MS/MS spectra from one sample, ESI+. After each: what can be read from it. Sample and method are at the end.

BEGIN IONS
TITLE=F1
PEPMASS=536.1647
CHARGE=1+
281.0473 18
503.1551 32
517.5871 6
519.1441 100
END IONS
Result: Likely siloxane background ion. A better scan would help confirm this. Estimated probability 0.93. Elutes at 33.7 min.

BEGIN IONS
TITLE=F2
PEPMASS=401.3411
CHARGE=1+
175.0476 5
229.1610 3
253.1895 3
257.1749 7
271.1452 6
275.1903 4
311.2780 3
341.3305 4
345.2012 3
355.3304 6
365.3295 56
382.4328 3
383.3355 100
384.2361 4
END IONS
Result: Ion formula C27H45O2+; adduct and structure open. A better scan would help confirm this. Elutes at 33.3 min.

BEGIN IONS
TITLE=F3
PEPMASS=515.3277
227.1997 10
347.1399 25 C19H24O4P+
403.2022 100 C23H32O4P+
459.2641 29 C27H40O4P+ (loss of C4H8)
END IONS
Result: C31H48O4P+; most likely C31H47O4P as [M+H]+. No structure assigned. Estimated probability 0.85. Elutes at 34.0 min.

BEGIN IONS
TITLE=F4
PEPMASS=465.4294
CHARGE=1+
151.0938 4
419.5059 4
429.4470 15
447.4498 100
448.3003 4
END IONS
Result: Ion formula C30H57O3+; adduct and structure open. A better scan would help confirm this. Much of the strong signal is not assigned to this ion. Elutes at 33.5 min.

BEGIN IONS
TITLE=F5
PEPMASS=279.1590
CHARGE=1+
149.0228 100 C8H5O3+
END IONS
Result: Tentatively Dibutyl phthalate, CCCCOC(=O)c1ccccc1C(=O)OCCCC or a related isomer (C16H22O4, [M+H]+). Likely class: Benzene and substituted derivatives. Estimated probability 0.52. Elutes at 33.6 min.
Candidates for C16H22O4 [M+H]+, with the chance of each: Dibutyl phthalate, CCCCOC(=O)c1ccccc1C(=O)OCCCC 0.52; Diisobutyl phthalate, CC(C)COC(=O)c1ccccc1C(=O)OCC(C)C 0.07; MEHP, CCCCC(CC)COC(=O)c1ccccc1C(=O)O 0.05; not listed 0.36

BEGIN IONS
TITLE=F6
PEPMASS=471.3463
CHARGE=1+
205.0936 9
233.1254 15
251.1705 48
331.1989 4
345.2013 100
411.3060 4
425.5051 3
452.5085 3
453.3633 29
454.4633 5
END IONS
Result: Tentative composition C30H47O4+. A better scan would help confirm this. Much of the strong signal is not assigned to this ion. Elutes at 33.7 min.

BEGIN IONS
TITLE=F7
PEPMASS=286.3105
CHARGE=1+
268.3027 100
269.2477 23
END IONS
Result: Tentative composition C18H40NO+. A better scan would help confirm this. Elutes at 33.8 min.

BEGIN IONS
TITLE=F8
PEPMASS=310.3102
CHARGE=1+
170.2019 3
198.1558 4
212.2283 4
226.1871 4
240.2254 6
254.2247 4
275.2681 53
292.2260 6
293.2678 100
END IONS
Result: Tentative composition C20H40NO+. Much of the strong signal is not assigned to this ion. Elutes at 33.3 min.

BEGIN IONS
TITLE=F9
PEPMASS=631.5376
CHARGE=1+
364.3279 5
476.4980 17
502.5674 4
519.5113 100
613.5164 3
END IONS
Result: Likely inorganic or metal-containing ion. A better scan would help confirm this. Estimated probability 0.78. Elutes at 33.8 min.

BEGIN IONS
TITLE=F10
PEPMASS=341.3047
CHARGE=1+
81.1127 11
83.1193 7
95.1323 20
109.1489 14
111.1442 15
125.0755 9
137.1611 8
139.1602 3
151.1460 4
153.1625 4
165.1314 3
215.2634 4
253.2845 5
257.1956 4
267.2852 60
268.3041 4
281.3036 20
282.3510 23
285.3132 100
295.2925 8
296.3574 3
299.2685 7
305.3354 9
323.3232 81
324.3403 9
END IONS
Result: Tentative composition C21H41O3+. Elutes at 34.0 min.

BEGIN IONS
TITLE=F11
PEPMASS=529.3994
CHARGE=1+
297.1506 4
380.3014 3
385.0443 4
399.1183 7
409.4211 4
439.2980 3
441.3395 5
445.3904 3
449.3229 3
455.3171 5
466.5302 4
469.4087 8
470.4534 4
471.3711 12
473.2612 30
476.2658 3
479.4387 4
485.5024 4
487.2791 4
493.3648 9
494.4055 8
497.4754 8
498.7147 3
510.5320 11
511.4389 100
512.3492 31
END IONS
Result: Tentative composition C32H53N2O4+. A better scan would help confirm this. Elutes at 33.3 min.

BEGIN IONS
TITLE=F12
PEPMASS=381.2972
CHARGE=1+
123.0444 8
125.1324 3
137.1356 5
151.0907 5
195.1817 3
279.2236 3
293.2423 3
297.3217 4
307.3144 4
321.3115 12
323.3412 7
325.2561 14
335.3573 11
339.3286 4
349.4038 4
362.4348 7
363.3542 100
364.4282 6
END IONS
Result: Tentative composition C21H42NaO4+. A better scan would help confirm this. Elutes at 33.9 min.

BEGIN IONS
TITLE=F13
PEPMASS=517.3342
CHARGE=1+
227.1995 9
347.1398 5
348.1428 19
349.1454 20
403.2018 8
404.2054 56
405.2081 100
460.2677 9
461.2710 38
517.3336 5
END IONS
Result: Mass differences fit C4H8 to 461.2710. Ranked ion formulas (unconfirmed): C27H49O9+ 0.26. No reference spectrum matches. Elutes at 34.4 min.

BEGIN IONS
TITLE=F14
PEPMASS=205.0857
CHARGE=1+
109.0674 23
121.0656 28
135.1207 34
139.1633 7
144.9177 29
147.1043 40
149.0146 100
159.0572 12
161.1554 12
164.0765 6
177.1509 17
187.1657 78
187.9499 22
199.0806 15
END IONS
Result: Ion formula C12H13O3+; adduct and structure open. A better scan would help confirm this. Much of the strong signal is not assigned to this ion. Elutes at 34.1 min.

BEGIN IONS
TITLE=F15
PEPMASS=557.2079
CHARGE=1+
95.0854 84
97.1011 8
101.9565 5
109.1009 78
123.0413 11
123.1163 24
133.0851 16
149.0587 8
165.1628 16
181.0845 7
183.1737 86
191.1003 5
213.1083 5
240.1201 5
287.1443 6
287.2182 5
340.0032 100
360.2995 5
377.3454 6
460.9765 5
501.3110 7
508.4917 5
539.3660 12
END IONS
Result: Low-mass fragments fit 123.1163 C9H15+, 109.1009 C8H13+, 97.1011 C7H13+, 95.0854 C7H11+. No confident formula. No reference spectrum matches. Elutes at 34.3 min.

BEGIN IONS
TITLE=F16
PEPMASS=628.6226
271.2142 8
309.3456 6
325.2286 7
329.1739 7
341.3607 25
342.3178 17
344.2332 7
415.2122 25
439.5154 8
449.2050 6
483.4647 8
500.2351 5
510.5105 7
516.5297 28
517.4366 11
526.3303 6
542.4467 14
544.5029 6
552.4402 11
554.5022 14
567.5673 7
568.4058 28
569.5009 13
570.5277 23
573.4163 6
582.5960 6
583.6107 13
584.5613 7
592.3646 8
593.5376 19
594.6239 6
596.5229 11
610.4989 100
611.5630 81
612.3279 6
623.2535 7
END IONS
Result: Tentative composition C39H82NO4+. A better scan would help confirm this. Much of the strong signal is not assigned to this ion. Elutes at 33.6 min.

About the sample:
Source: Homo sapiens
Acquired on: LTQ Orbitrap Velos
This injection: time: 36 h; method: lipidomics LC-MS/MS, HSST3 column, positive mode; treatment: icMERS-CoV infection; material: primary lung fibroblasts
Project: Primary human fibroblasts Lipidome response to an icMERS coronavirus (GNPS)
